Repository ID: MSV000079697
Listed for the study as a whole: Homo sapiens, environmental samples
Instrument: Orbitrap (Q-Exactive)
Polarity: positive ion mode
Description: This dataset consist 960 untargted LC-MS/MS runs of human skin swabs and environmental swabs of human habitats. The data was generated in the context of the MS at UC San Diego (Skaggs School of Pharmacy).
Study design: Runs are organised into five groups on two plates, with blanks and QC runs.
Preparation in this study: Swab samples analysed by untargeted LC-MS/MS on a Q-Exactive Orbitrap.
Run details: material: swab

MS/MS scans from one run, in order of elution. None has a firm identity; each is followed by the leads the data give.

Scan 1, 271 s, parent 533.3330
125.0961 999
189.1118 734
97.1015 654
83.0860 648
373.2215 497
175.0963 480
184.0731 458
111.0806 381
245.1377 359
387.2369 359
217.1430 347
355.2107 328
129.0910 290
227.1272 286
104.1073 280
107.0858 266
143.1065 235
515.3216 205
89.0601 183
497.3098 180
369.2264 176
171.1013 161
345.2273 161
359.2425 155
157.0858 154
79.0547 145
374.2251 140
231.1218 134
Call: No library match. Formula candidates: C28H45N4O6+ (97% of fragment height). Low-mass fragments fit 157.0858 C8H13O3+, 129.0910 C7H13O2+, 125.0961 C8H13O+, 111.0806 C7H11O+, 107.0858 C8H11+, 104.1073 C5H14NO+, 97.1015 C7H13+, 89.0601 C4H9O2+, 83.0860 C6H11+, 79.0547 C6H7+.

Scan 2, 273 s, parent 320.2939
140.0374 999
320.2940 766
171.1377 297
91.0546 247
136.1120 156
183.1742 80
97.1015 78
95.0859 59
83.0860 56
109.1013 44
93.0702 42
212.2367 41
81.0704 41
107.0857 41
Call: Best ion formula, uncertain: C21H38NO+.

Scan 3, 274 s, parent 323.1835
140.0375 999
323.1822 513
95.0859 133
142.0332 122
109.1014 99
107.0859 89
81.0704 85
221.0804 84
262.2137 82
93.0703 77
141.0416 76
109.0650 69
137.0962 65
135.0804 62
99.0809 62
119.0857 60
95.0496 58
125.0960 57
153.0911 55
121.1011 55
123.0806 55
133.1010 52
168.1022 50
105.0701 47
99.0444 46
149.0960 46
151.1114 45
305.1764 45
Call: C16H28NaO5+; most likely C16H28O5 as [M+Na]+. No structure assigned. Much of the strong signal is not assigned to this ion.

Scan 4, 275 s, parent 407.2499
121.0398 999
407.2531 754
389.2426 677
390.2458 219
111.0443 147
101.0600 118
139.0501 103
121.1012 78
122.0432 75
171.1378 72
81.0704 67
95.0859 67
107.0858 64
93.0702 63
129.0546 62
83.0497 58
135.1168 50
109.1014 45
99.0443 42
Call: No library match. No formula scored well. Low-mass fragments fit 139.0501 C6H7N2O2+, 135.1168 C10H15+, 129.0546 C6H9O3+, 121.1012 C9H13+, 111.0443 C6H7O2+, 107.0858 C8H11+, 101.0600 C5H9O2+, 95.0859 C7H11+, 93.0702 C7H9+, 83.0497 C5H7O+, 81.0704 C6H9+.

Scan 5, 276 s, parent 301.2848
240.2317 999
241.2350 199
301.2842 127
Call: [M+H]+ of C17H36N2O2; probably lauramidopropyl dimethylamine oxide, CCCCCCCCCCCC(=O)NCCC[N+](C)(C)[O-] or a near isomer. Likely class: Fatty Acyls.
Chance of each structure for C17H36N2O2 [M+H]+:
- lauramidopropyl dimethylamine oxide, CCCCCCCCCCCC(=O)NCCC[N+](C)(C)[O-] 76%
- none of these 24%
Peaks:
- 240.2317 C15H30NO+ (loss of C2H7NO)
- 301.2842 C17H37N2O2+ (precursor)

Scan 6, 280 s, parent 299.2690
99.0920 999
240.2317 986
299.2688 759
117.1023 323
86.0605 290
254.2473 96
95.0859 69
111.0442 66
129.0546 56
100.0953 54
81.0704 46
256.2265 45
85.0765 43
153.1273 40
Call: Best ion formula, uncertain: C17H35N2O2+. This scan alone may not settle the call.
Peaks:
- 81.0704 C6H9+
- 85.0765 C4H9N2+
- 86.0605 C4H8NO+
- 95.0859 C7H11+
- 99.0920 C5H11N2+
- 111.0442 C6H7O2+
- 117.1023 C5H13N2O+
- 153.1273 C10H17O+
- 240.2317 C15H30NO+ (loss of C2H5NO)
- 254.2473 C16H32NO+ (loss of CH3NO)
- 256.2265 C15H30NO2+ (loss of C2H5N)
- 299.2688 C17H35N2O2+ (precursor)

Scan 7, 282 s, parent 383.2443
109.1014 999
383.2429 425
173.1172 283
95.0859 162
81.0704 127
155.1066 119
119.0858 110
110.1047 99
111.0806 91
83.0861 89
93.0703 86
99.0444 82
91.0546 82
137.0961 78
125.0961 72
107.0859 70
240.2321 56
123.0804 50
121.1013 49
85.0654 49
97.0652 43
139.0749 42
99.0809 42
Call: Best ion formula, uncertain: C21H35O6+.
Peaks:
- 81.0704 C6H9+
- 83.0861 C6H11+
- 85.0654 C5H9O+
- 91.0546 C7H7+
- 93.0703 C7H9+
- 95.0859 C7H11+
- 97.0652 C6H9O+
- 99.0444 C5H7O2+
- 99.0809 C6H11O+
- 107.0859 C8H11+
- 109.1014 C8H13+
- 111.0806 C7H11O+
- 119.0858 C9H11+
- 121.1013 C9H13+
- 123.0804 C8H11O+
- 125.0961 C8H13O+
- 137.0961 C9H13O+
- 139.0749 C8H11O2+
- 155.1066 C9H15O2+
- 173.1172 C9H17O3+
- 383.2429 C21H35O6+ (precursor)

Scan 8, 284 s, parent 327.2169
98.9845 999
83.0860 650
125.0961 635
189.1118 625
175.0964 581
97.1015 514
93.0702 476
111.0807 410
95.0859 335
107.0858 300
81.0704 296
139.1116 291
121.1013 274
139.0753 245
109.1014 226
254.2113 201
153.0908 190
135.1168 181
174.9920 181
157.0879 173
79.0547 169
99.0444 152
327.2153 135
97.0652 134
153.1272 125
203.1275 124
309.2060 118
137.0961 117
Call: Best ion formula, uncertain: C18H31O5+. This scan alone may not settle the call.
Peaks:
- 79.0547 C6H7+
- 81.0704 C6H9+
- 83.0860 C6H11+
- 93.0702 C7H9+
- 95.0859 C7H11+
- 97.0652 C6H9O+
- 97.1015 C7H13+
- 99.0444 C5H7O2+
- 107.0858 C8H11+
- 109.1014 C8H13+
- 111.0807 C7H11O+
- 121.1013 C9H13+
- 125.0961 C8H13O+
- 135.1168 C10H15+
- 137.0961 C9H13O+
- 139.0753 C8H11O2+
- 139.1116 C9H15O+
- 153.0908 C9H13O2+
- 153.1272 C10H17O+
- 175.0964 C8H15O4+
- 189.1118 C9H17O4+
- 203.1275 C10H19O4+
- 309.2060 C18H29O4+ (loss of H2O)
- 327.2153 C18H31O5+ (precursor)

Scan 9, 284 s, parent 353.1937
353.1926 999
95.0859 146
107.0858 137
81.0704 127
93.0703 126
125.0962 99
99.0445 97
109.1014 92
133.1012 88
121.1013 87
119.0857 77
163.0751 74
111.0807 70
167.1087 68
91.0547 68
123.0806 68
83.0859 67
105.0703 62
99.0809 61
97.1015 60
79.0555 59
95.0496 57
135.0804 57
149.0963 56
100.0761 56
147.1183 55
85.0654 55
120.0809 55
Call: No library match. No formula scored well. Low-mass fragments fit 149.0963 C10H13O+, 135.0804 C9H11O+, 125.0962 C8H13O+, 123.0806 C8H11O+, 121.1013 C9H13+, 120.0809 C8H10N+, 119.0857 C9H11+, 111.0807 C7H11O+, 109.1014 C8H13+, 107.0858 C8H11+, 105.0703 C8H9+, 100.0761 C5H10NO+, 99.0809 C6H11O+, 99.0445 C5H7O2+, 97.1015 C7H13+, 95.0859 C7H11+, 95.0496 C6H7O+, 93.0703 C7H9+, 91.0547 C7H7+, 85.0654 C5H9O+, 83.0859 C6H11+, 81.0704 C6H9+.

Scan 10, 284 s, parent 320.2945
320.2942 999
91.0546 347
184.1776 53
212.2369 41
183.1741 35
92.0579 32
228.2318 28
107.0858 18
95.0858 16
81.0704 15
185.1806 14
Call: C21H38NO+; most likely C21H38NO as [M]+. No structure assigned.
Chance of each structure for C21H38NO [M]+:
- benzyl-(2-hydroxydodecyl)-dimethylazanium, CCCCCCCCCCC(O)C[N+](C)(C)Cc1ccccc1 41%
- none of these 59%
Peaks:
- 81.0704 C6H9+
- 91.0546 C7H7+
- 95.0858 C7H11+
- 107.0858 C8H11+
- 183.1741 C12H23O+
- 212.2369 C14H30N+
- 228.2318 C14H30NO+ (loss of C7H8)
- 320.2942 C21H38NO+ (precursor)

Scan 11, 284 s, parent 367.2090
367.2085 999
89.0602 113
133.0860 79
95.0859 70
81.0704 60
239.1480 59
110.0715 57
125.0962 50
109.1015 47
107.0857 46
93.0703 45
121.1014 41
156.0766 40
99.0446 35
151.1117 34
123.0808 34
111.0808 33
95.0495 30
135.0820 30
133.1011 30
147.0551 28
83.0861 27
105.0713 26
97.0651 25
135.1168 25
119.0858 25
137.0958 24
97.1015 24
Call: C18H32NaO6+; most likely C18H32O6 as [M+Na]+. No structure assigned. This scan alone may not settle the call.
Peaks:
- 81.0704 C6H9+
- 83.0861 C6H11+
- 89.0602 C4H9O2+
- 93.0703 C7H9+
- 95.0495 C6H7O+
- 95.0859 C7H11+
- 97.0651 C6H9O+
- 97.1015 C7H13+
- 99.0446 C5H7O2+
- 107.0857 C8H11+
- 109.1015 C8H13+
- 111.0808 C7H11O+
- 119.0858 C9H11+
- 121.1014 C9H13+
- 123.0808 C8H11O+
- 125.0962 C8H13O+
- 135.1168 C10H15+
- 137.0958 C9H13O+
- 151.1117 C10H15O+
- 367.2085 C18H32NaO6+ (precursor)

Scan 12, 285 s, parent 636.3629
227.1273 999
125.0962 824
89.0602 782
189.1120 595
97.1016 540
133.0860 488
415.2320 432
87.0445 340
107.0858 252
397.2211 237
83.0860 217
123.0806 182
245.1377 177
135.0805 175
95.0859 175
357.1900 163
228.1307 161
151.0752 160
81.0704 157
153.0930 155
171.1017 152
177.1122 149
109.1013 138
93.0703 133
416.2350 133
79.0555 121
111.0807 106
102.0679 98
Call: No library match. No formula scored well. Low-mass fragments fit 171.1017 C9H15O3+, 135.0805 C9H11O+, 125.0962 C8H13O+, 123.0806 C8H11O+, 111.0807 C7H11O+, 109.1013 C8H13+, 107.0858 C8H11+, 97.1016 C7H13+, 95.0859 C7H11+, 93.0703 C7H9+, 89.0602 C4H9O2+, 87.0445 C4H7O2+, 83.0860 C6H11+, 81.0704 C6H9+.

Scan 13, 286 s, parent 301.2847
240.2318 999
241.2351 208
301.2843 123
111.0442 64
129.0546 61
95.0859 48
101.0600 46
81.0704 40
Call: [M+H]+ of C17H36N2O2; probably lauramidopropyl dimethylamine oxide, CCCCCCCCCCCC(=O)NCCC[N+](C)(C)[O-] or a near isomer. Likely class: Fatty Acyls.
Chance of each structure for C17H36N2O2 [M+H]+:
- lauramidopropyl dimethylamine oxide, CCCCCCCCCCCC(=O)NCCC[N+](C)(C)[O-] 75%
- none of these 25%
Peaks:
- 81.0704 C6H9+
- 95.0859 C7H11+
- 101.0600 C5H9O2+
- 111.0442 C6H7O2+
- 240.2318 C15H30NO+ (loss of C2H7NO)
- 301.2843 C17H37N2O2+ (precursor)

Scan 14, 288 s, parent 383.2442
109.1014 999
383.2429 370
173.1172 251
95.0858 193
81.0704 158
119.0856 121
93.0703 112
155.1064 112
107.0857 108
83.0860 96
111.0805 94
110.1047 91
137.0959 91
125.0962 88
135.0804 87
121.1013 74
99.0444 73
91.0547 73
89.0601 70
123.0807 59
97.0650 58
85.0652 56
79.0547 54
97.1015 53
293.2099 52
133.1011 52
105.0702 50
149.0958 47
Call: Best ion formula, uncertain: C21H35O6+.
Peaks:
- 79.0547 C6H7+
- 81.0704 C6H9+
- 83.0860 C6H11+
- 85.0652 C5H9O+
- 91.0547 C7H7+
- 93.0703 C7H9+
- 95.0858 C7H11+
- 97.0650 C6H9O+
- 97.1015 C7H13+
- 99.0444 C5H7O2+
- 105.0702 C8H9+
- 107.0857 C8H11+
- 109.1014 C8H13+
- 111.0805 C7H11O+
- 119.0856 C9H11+
- 121.1013 C9H13+
- 123.0807 C8H11O+
- 125.0962 C8H13O+
- 135.0804 C9H11O+
- 137.0959 C9H13O+
- 149.0958 C10H13O+
- 155.1064 C9H15O2+
- 173.1172 C9H17O3+
- 383.2429 C21H35O6+ (precursor)

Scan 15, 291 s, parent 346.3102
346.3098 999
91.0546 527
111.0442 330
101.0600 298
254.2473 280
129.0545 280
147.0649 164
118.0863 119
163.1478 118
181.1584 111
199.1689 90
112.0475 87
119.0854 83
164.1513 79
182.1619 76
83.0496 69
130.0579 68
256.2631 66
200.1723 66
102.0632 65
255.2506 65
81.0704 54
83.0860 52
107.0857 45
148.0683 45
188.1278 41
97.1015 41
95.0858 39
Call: [M]+ of C23H40NO; a weak lead is CC(=O)CCCCCCCCCCCC[N+](C)(C)Cc1ccccc1 or something close to it.

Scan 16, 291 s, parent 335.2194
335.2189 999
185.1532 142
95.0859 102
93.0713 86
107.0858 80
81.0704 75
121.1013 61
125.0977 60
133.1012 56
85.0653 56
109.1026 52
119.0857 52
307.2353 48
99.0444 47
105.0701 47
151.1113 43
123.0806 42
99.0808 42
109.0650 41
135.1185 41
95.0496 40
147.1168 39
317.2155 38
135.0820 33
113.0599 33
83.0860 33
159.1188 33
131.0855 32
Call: C18H32NaO4+; most likely C18H32O4 as [M+Na]+. No structure assigned. This scan alone may not settle the call.
Peaks:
- 81.0704 C6H9+
- 83.0860 C6H11+
- 85.0653 C5H9O+
- 95.0496 C6H7O+
- 95.0859 C7H11+
- 99.0444 C5H7O2+
- 99.0808 C6H11O+
- 105.0701 C8H9+
- 107.0858 C8H11+
- 109.0650 C7H9O+
- 113.0599 C6H9O2+
- 119.0857 C9H11+
- 121.1013 C9H13+
- 123.0806 C8H11O+
- 131.0855 C10H11+
- 147.1168 C11H15+
- 151.1113 C10H15O+
- 185.1532 C11H21O2+
- 335.2189 C18H32NaO4+ (precursor)

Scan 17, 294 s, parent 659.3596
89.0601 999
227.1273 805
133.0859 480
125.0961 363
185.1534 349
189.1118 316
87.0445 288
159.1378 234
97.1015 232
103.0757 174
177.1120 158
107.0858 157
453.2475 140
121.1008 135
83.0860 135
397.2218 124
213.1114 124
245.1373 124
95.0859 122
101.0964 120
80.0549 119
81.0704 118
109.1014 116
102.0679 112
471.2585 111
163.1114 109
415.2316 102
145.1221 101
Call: Best ion formula, uncertain: C33H55O13+. This ion alone may not settle the call.
Peaks:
- 81.0704 C6H9+
- 83.0860 C6H11+
- 87.0445 C4H7O2+
- 89.0601 C4H9O2+
- 95.0859 C7H11+
- 97.1015 C7H13+
- 101.0964 C6H13O+
- 103.0757 C5H11O2+
- 107.0858 C8H11+
- 109.1014 C8H13+
- 121.1008 C9H13+
- 125.0961 C8H13O+
- 145.1221 C8H17O2+
- 159.1378 C9H19O2+
- 163.1114 C11H15O+
- 177.1120 C8H17O4+
- 185.1534 C11H21O2+
- 189.1118 C9H17O4+
- 213.1114 C11H17O4+
- 227.1273 C12H19O4+
- 397.2218 C21H33O7+
- 415.2316 C21H35O8+
- 453.2475 C24H37O8+
- 471.2585 C24H39O9+

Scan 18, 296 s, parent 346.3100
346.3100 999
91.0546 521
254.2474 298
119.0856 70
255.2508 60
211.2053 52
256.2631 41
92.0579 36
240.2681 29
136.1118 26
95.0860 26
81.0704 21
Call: C23H40NO+; most likely C23H40NO as [M]+. No structure assigned. Likely class: Benzene and substituted derivatives.
Chance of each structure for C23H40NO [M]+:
- CC(=O)CCCCCCCCCCCC[N+](C)(C)Cc1ccccc1 25%
- none of these 75%
Peaks:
- 81.0704 C6H9+
- 91.0546 C7H7+
- 95.0860 C7H11+
- 119.0856 C9H11+
- 136.1118 C9H14N+
- 211.2053 C14H27O+
- 240.2681 C16H34N+
- 254.2474 C16H32NO+ (loss of C7H8)
- 256.2631 C16H34NO+ (loss of C7H6)
- 346.3100 C23H40NO+ (precursor)

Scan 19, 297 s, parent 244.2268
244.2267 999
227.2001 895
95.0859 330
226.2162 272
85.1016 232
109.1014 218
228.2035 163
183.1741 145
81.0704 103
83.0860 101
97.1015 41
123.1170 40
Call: [M+H]+ of C14H29NO2; a weak lead is N-lauroylethanolamine, CCCCCCCCCCCC(=O)NCCO or something close to it. Likely class: Organonitrogen compounds.
Chance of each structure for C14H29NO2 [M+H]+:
- N-lauroylethanolamine, CCCCCCCCCCCC(=O)NCCO 52%
- N-(3-hydroxypropyl)undecanamide, CCCCCCCCCCC(=O)NCCCO 11%
- 2-aminoethyl dodecanoate, CCCCCCCCCCCC(=O)OCCN 5%
- none of these 32%
Peaks:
- 81.0704 C6H9+
- 83.0860 C6H11+
- 85.1016 C6H13+
- 95.0859 C7H11+
- 97.1015 C7H13+
- 109.1014 C8H13+
- 123.1170 C9H15+
- 183.1741 C12H23O+ (loss of C2H7NO)
- 226.2162 C14H28NO+ (loss of H2O)
- 227.2001 C14H27O2+ (loss of NH3)
- 244.2267 C14H30NO2+ (precursor)
